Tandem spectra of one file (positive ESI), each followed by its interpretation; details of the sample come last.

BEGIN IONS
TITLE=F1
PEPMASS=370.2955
60.0789 5 C3H10N+
85.0278 100 C4H5O2+
114.0659 21
121.0984 6
144.1026 7 C7H14NO2+
191.1747 5
209.1881 4
268.1861 21
311.2178 5 C18H31O4+
370.3005 44
END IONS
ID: C21H40NO4+; most likely C21H40NO4 as [M]+. No structure assigned. Retention 2.7 min.

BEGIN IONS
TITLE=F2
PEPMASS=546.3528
86.0956 3
146.9819 10 C4H4O4P+
184.0738 100
185.0763 4
341.3079 10
485.2656 4
487.2839 62 C25H44O7P+
528.3477 3
544.3417 7
546.3574 53 C28H53NO7P+ precursor
END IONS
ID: C28H53NO7P+; most likely C28H52NO7P as [M+H]+. No structure assigned. A better scan would help confirm this. Retention 2.7 min.

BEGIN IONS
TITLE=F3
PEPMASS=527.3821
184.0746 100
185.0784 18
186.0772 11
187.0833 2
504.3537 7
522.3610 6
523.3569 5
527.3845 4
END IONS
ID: Ranked ion formulas (unconfirmed): C32H51N2O4+ (61% of fragment height). Retention 2.7 min.

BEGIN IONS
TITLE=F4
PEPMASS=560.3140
86.0975 4
114.0645 11
162.9547 19 C2H5KO4P+
501.2394 100 C23H43KO7P+
502.3370 8
504.3376 15 C26H51NO6P+
504.3757 3
560.3151 72 C26H52KNO7P+ precursor
END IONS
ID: Probably LPC 18:1, C26H52NO7P, as [M+K]+. Retention 2.7 min.

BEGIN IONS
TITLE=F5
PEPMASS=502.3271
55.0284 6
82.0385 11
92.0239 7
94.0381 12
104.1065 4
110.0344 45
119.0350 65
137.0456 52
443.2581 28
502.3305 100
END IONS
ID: Precursor loses C3H9N to 443.2581. By mass alone: 104.1065 C5H14NO+, 55.0284 C2H3N2+. Ranked ion formulas (unconfirmed): C25H48N3O5S+ (94% of fragment height). Retention 2.7 min.

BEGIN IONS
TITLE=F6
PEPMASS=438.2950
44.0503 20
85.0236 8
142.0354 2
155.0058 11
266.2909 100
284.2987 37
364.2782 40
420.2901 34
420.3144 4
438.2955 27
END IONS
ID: Probably LPE O-16:1, C21H44NO6P, as [M+H]+. Retention 2.8 min.

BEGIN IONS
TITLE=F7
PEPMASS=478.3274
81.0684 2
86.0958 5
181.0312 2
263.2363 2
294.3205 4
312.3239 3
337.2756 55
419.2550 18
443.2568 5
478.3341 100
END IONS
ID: Precursor loses C3H9N to 419.2550. By mass alone: 86.0958 C5H12N+. Retention 2.9 min.

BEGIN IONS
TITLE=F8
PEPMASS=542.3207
86.0950 2
104.1058 39 C5H14NO+
146.9800 2
184.0733 23
337.2723 4
478.3314 4 C24H49NO6P+
483.2515 100 C23H41NaO7P+
524.3140 6 C26H48NNaO6P+
542.3245 66 C26H50NNaO7P+ precursor
END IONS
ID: C26H50NNaO7P+; most likely C26H50NO7P as [M+Na]+. No structure assigned. Retention 2.9 min.

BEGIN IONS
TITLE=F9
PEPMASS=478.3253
86.0947 3
184.0729 7
263.2340 3
337.2744 100 C21H37O3+
419.2599 11
443.2499 3
468.3848 2
478.3314 97 C24H49NO6P+ precursor
END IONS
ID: Best ion formula, uncertain: C24H49NO6P+. Retention 2.9 min.

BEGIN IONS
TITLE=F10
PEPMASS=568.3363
104.1065 35 C5H14NO+
124.9960 3
184.0736 70
185.0789 4
509.2567 11
510.3461 7
532.3719 11
550.3310 23 C30H49NO6P+
550.3859 51
568.3427 100 C30H51NO7P+ precursor
END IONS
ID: Tentatively the lipid LPC 22:6 (C30H50NO7P, [M+H]+). Retention 2.9 min.

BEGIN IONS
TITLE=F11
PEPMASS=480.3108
83.0825 2
95.0834 2
104.1071 16 C5H14NO+
184.0736 36
337.2759 37 C21H37O3+
339.2885 100 C21H39O3+
419.2543 12 C21H40O6P+
462.3000 6 C23H45NO6P+
478.3357 58
480.3063 14 C23H47NO7P+ precursor
END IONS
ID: Best ion formula, uncertain: C23H47NO7P+. Class: Glycerophospholipids. A better scan would help confirm this. Retention 2.9 min.

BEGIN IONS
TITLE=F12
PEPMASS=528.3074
44.0504 17 C2H6N+
62.0606 7 C2H8NO+
91.0572 2
104.1131 4
105.0707 7 C8H9+
356.3004 12
387.2881 100
528.3138 20
END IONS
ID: Best ion formula, uncertain: C25H48NNaO7P+. This ion alone may not settle the call. Retention 2.9 min.

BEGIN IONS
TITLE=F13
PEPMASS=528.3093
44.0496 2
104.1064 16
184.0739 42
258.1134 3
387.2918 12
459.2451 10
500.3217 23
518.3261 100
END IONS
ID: Best ion formula, uncertain: C27H47NO7P+. A better scan would help confirm this. Some main peaks are unassigned, so the spectrum may be mixed. Retention 3.0 min.

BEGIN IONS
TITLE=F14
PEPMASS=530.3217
44.0484 15 C2H6N+
184.0758 13 C12H10NO+
362.2782 14 C19H41NO3P+
389.3060 100 C25H41O3+
457.2357 15 C23H38O7P+
471.2630 13
498.3038 13
512.2954 8
516.3090 22 C26H47NO7P+
516.3340 17
END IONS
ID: Best ion formula, uncertain: C27H49NO7P+. Class: Glycerophospholipids. Retention 3.0 min.

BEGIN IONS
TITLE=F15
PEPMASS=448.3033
213.1613 10 C16H21+
227.1824 8
295.2277 13 C18H31O3+
309.2662 12
319.2503 19
327.2659 8 C23H35O+
337.2523 100 C24H33O+
355.2601 70 C24H35O2+
412.2903 98
430.2971 66 C26H40NO4+
END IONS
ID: Best ion formula, uncertain: C26H42NO5+. This ion alone may not settle the call. Retention 3.0 min.

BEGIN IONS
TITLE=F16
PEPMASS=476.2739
44.0483 14 C2H6N+
62.0596 5 C2H8NO+
177.1633 4 C13H21+
216.0638 5
261.2216 8 C18H29O+
304.2625 5 C20H34NO+
335.2599 65 C21H35O3+
415.2236 7 C21H36O6P+
433.2348 100 C21H38O7P+
471.3073 4
END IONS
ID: Tentatively the lipid LPE 18:3 (C23H42NO7P, [M+H]+). A better scan would help confirm this. Retention 3.0 min.

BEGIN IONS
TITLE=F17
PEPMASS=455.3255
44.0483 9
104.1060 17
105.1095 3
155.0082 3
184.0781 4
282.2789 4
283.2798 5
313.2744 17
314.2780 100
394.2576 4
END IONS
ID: By mass alone: 104.1060 C5H14NO+, 44.0483 C2H6N+. Retention 3.0 min.

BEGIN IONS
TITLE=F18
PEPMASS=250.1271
61.0314 7
69.0324 11 C4H5O+
70.0644 11 C4H8N+
85.0284 32 C4H5O2+
88.0745 100 C4H10NO+
109.0316 8
127.0377 8 C6H7O3+
130.0868 35 C6H12NO2+
214.1085 13 C10H16NO4+
232.1228 11
END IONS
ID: C10H20NO6+; most likely C10H19NO6 as [M+H]+. No structure assigned. Retention 3.0 min.

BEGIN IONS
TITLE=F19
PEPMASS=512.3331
104.1054 2
125.0013 2
184.0738 100
337.2731 12 C21H37O3+
441.3402 6
494.3253 5 C24H49NO7P+
505.3195 3
512.3362 22 C24H51NO8P+ precursor
END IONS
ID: Tentatively the lipid LPC 16:0;O (C24H50NO8P, [M+H]+). Retention 3.0 min.

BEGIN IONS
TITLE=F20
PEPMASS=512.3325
104.1064 2
184.0726 100 C5H15NO4P+
337.2724 11 C21H37O3+
423.3259 4
487.3061 2
494.3279 8 C24H49NO7P+
505.3021 8
512.3316 23 C24H51NO8P+ precursor
END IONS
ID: Tentatively the lipid LPC 16:0;O (C24H50NO8P, [M+H]+). Retention 3.1 min.

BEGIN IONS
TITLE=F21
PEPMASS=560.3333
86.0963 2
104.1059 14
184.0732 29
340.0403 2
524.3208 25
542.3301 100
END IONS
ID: Best ion formula, uncertain: C26H52NNaO8P+. This ion alone may not settle the call. Retention 3.1 min.

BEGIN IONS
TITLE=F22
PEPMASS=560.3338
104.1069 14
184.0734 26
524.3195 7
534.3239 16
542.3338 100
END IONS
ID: The ion is C26H52NNaO8P+. This ion alone may not settle the call. Some main peaks are unassigned, so the spectrum may be mixed. Retention 3.1 min.

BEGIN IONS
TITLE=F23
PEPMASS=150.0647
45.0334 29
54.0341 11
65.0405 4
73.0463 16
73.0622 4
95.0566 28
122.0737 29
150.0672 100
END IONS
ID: By mass alone: 54.0341 C3H4N+, 45.0334 C2H5O+. Retention 3.1 min.

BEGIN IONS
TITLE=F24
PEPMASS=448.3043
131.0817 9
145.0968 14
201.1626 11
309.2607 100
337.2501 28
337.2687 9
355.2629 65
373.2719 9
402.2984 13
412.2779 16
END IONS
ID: C26H42NO5+; most likely C26H41NO5 as [M+H]+. No structure assigned. Retention 3.1 min.

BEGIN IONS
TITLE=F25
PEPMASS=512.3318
104.1057 11 C5H14NO+
184.0723 100 C5H15NO4P+
301.2182 21
309.2613 11
336.0567 3
355.2642 11
355.2756 5
411.1654 6
423.3171 10
441.3416 11
END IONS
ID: Tentatively the lipid LPC 16:0;O (C24H50NO8P, [M+H]+). A better scan would help confirm this. Retention 3.1 min.

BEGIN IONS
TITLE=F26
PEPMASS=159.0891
42.0317 2
81.0417 6
82.0518 52
83.0581 3
95.0593 100 C5H7N2+
111.0554 60
117.0573 5
123.0574 3
141.0662 8
END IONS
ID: Best ion formula, uncertain: C10H11N2+. Possibly formed in the source. Retention 3.1 min.

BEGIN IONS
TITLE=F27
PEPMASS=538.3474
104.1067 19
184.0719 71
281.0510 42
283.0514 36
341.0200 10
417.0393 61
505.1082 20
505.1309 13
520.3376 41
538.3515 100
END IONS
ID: Tentatively the lipid LPC 18:1;O (C26H52NO8P, [M+H]+). Retention 3.1 min.

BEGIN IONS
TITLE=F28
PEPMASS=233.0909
118.0643 46 C8H8N+
130.0653 100 C9H8N+
132.0806 72 C9H10N+
142.0633 26 C10H8N+
144.0782 40
146.0597 81 C9H8NO+
159.0905 51 C10H11N2+
169.0742 41 C11H9N2+
170.0611 82 C11H8NO+
188.0733 34
END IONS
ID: [M+H]+ of C12H12N2O3; best candidate, uncertain: O=CNC(Cc1c[nH]c2ccccc12)C(=O)O. Retention 3.1 min.
Possible structures for C12H12N2O3 [M+H]+ (probability): O=CNC(Cc1c[nH]c2ccccc12)C(=O)O (0.51); not listed (0.49)

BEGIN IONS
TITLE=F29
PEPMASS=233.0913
102.0540 16 C4H8NO2+
118.0658 33 C8H8N+
130.0643 100 C9H8N+
132.0808 39 C9H10N+
144.0805 27 C10H10N+
146.0590 65 C9H8NO+
159.0896 36 C10H11N2+
170.0609 37 C11H8NO+
187.0890 21
188.0698 24 C11H10NO2+
END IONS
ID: [M+H]+ of C12H12N2O3; best candidate, uncertain: O=CNC(Cc1c[nH]c2ccccc12)C(=O)O. Retention 3.2 min.
Possible structures for C12H12N2O3 [M+H]+ (probability): O=CNC(Cc1c[nH]c2ccccc12)C(=O)O (0.53); not listed (0.47)

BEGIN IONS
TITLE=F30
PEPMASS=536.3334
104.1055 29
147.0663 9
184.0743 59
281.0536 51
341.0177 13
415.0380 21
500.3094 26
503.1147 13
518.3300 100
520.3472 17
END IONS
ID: Best ion formula, uncertain: C26H51NO8P+. A better scan would help confirm this. Retention 3.2 min.

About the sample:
Preparation in this study: UPLC-QTOF-MS of vinegar, positive mode.
Study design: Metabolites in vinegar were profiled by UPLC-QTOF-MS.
Method: positive mode UPLC-QTOF
Run type: pooled QC
Study: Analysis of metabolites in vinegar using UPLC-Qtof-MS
